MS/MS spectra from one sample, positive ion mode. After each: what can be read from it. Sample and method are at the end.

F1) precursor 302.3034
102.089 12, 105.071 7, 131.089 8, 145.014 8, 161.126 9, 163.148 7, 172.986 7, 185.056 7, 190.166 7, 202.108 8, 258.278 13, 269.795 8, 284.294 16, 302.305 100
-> Ion formula probably C18H40NO2+. RT = 846 s

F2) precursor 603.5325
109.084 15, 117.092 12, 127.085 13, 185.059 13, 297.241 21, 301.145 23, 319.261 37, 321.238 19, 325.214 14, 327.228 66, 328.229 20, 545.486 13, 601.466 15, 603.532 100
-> Formula candidates: C34H71N2O6+ 0.10. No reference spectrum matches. RT = 407 s

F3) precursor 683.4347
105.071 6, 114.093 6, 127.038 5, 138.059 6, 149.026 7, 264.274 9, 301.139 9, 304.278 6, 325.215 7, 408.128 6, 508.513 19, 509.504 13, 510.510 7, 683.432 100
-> Ion formula probably C35H64NaO11+. Another ion of the same compound would help confirm this. RT = 155 s

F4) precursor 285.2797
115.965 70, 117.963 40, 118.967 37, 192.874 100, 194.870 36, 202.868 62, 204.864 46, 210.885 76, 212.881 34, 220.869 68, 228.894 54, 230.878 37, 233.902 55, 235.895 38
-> Reads as inorganic or metal-containing ion. A better scan would help confirm this. RT = 442 s

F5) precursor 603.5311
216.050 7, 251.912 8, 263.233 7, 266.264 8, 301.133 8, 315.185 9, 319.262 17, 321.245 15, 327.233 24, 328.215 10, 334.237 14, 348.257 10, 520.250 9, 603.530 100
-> Formula candidates: C34H71N2O6+ 0.08. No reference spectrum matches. RT = 889 s

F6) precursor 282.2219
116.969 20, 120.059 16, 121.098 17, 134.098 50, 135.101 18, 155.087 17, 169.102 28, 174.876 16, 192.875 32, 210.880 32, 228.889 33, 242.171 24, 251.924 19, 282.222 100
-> Ion formula probably C20H28N+. A better scan would help confirm this. Some main peaks are unassigned, so the spectrum may be mixed. RT = 184 s

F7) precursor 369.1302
116.980 11, 117.034 12 C8H5O+, 145.030 19 C9H5O2+, 146.036 21, 151.074 10 C9H11O2+, 162.887 10, 177.055 100 C10H9O3+, 178.055 18, 249.065 13, 265.862 13, 285.111 11 C17H17O4+, 320.052 11, 329.210 10, 352.129 11
-> [M+H]+ of C21H20O6; a weak lead is curcumin, COc1cc(C=CC(=O)CC(=O)C=Cc2ccc(O)c(OC)c2)ccc1O or something close to it. RT = 135 s

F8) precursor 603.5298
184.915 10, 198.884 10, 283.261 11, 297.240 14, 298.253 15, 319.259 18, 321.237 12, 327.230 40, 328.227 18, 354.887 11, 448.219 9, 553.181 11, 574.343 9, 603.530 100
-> Formula candidates: C34H71N2O6+ 0.10. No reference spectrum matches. RT = 647 s

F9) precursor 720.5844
104.105 10 C5H14NO+, 155.013 8, 183.098 10, 184.072 100 C5H15NO4P+, 185.072 19, 229.059 9, 264.265 9, 338.029 13, 394.415 8, 429.857 8, 437.806 9, 445.744 9, 531.817 9, 720.593 9 precursor
-> Likely the lipid PC O-32:0 (C40H82NO7P, [M+H]+). RT = 1171 s

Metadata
Species: Homo sapiens
Mass spectrometer: maXis
Study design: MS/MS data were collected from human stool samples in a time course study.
Method: maXis instrument, MS/MS
Material: stool
Study: Human Stool Study from Human Stool
Tags: Human, Time Course, Stool
